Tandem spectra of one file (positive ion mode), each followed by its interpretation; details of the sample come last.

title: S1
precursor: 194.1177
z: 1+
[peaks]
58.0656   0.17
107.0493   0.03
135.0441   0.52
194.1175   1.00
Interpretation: [M]+ of C11H16NO2; a weak lead is (4-carboxyphenyl)methyl-trimethylazanium, C[N+](C)(C)Cc1ccc(C(=O)O)cc1 or something close to it. Confidence 0.52. Retention 709 s.
Candidates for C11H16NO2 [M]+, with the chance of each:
- 0.35 (4-carboxyphenyl)methyl-trimethylazanium, C[N+](C)(C)Cc1ccc(C(=O)O)cc1
- 0.06 (3-carboxyphenyl)methyl-trimethylazanium, C[N+](C)(C)Cc1cccc(C(=O)O)c1
- 0.59 something else
Assigned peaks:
- m/z 58.0656 C3H8N+
- m/z 107.0493 C7H7O+ loss of C4H9NO
- m/z 135.0441 C8H7O2+ loss of C3H9N
- m/z 194.1175 precursor

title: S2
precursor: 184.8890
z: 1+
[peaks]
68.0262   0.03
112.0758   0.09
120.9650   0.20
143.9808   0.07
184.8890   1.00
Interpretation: Likely inorganic or metal-containing ion. Confidence 0.80. Retention 709 s.

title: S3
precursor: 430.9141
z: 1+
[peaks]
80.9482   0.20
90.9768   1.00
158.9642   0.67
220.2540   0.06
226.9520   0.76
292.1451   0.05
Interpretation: Probably not a sample metabolite as such: salt cluster ion, C6H6O12Na7+. Confidence 0.84. Retention 711 s.

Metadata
Organism listed for the study: Bacteria
MS platform: Q Exactive
Run details: strain: JB182
Dataset: Cheese culture extracts 20190516
Repository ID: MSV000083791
